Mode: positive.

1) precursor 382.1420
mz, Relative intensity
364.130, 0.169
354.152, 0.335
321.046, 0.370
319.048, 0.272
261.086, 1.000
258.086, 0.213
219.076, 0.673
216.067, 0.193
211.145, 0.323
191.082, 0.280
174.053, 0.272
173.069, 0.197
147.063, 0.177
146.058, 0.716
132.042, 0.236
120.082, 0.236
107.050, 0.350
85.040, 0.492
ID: Small ions: 107.050 C7H7O+, 85.040 C3H5N2O+. No formula scored well. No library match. RT = 2.1 min

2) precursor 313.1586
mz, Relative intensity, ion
283.107, 1.000, C16H15N2O3+ loss of C2H6
247.085, 0.085, C16H11N2O+ loss of C2H10O2
239.083, 0.105, 
236.095, 0.069, 
235.102, 0.071, 
211.087, 0.198, C13H11N2O+
207.092, 0.096, C14H11N2+
193.076, 0.129, C13H9N2+
185.069, 0.235, C11H9N2O+
169.075, 0.223, C11H9N2+
167.060, 0.319, C11H7N2+
166.086, 0.090, C9H12NO2+
138.054, 0.056, C7H8NO2+
125.068, 0.047, 
121.083, 0.048, 
120.081, 0.617, C8H10N+
105.031, 0.047, 
103.054, 0.165, C8H7+
ID: Best ion formula, uncertain: C18H21N2O3+. RT = 2.3 min.
Chance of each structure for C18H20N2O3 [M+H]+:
Phe-Phe, NC(Cc1ccccc1)C(=O)NC(Cc1ccccc1)C(=O)O (0.25)
Cc1ccc(NC(=O)NC(Cc2ccccc2)C(=O)O)cc1C (0.05)
not listed (0.70)

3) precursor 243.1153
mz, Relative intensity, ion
223.090, 0.132, 
216.121, 0.225, 
215.117, 0.428, C13H15N2O+ loss of CO
209.066, 0.095, 
187.122, 1.000, C12H15N2+ loss of C2O2
187.091, 0.086, 
161.114, 0.119, 
160.112, 0.492, C11H14N+ loss of C3HNO2
152.056, 0.143, 
151.048, 0.132, 
132.082, 0.173, 
130.062, 0.162, 
127.073, 0.097, 
120.049, 0.130, 
117.060, 0.134, 
115.055, 0.125, C9H7+
91.055, 0.209, 
87.067, 0.086, 
ID: Ion C14H15N2O2+, likely [M+H]+ of C14H14N2O2; structure open. RT = 2.3 min

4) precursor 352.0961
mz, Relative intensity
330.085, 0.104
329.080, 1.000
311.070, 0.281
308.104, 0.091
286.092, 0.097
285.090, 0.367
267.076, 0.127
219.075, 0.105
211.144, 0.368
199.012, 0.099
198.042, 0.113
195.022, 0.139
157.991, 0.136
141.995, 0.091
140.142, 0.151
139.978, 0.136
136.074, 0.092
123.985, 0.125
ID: Small ions: 140.142 C9H18N+. No formula scored well. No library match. RT = 2.4 min

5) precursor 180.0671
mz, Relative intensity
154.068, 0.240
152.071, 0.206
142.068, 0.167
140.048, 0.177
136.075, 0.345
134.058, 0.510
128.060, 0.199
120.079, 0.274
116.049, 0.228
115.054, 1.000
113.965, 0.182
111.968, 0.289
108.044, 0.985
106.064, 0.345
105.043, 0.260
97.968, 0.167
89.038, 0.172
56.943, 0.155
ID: Ion C9H10NO3+, likely [M+H]+ of C9H9NO3; structure open. RT = 2.4 min

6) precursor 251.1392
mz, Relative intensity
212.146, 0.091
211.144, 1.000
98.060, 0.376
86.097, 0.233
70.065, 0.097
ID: Small ions: 86.097 C5H12N+, 70.065 C4H8N+. No formula scored well. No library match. RT = 2.6 min

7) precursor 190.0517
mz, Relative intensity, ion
190.049, 1.000, C10H8NO3+ (precursor)
173.042, 0.165, 
172.039, 0.969, C10H6NO2+ loss of H2O
168.044, 0.075, 
163.062, 0.071, 
159.032, 0.069, 
134.062, 0.075, 
129.067, 0.114, 
117.053, 0.130, 
116.966, 0.090, 
116.048, 0.471, C8H6N+ loss of C2H2O3
115.058, 0.078, 
105.967, 0.069, 
105.048, 0.085, 
101.057, 0.069, 
100.932, 0.118, 
89.038, 0.612, C7H5+
56.966, 0.068, 
ID: Ion C10H8NO3+, likely [M+H]+ of C10H7NO3; structure open. RT = 2.8 min.
Chance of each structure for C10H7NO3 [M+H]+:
4-oxo-1H-quinoline-3-carboxylic acid, O=C(O)c1cnc2ccccc2c1O (0.10)
not listed (0.90)

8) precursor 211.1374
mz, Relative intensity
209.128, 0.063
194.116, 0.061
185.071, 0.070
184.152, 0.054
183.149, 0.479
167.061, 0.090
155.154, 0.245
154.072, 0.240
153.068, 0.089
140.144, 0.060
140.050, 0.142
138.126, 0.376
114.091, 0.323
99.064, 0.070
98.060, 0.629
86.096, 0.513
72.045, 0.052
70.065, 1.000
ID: Small ions: 140.144 C9H18N+. No formula scored well. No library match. RT = 2.9 min

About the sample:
Instrument: Xevo G2 Q-Tof
Sample: treatment: alanine; run type: medium control
Data set: Stachybotrys at
Tags: spirolactans
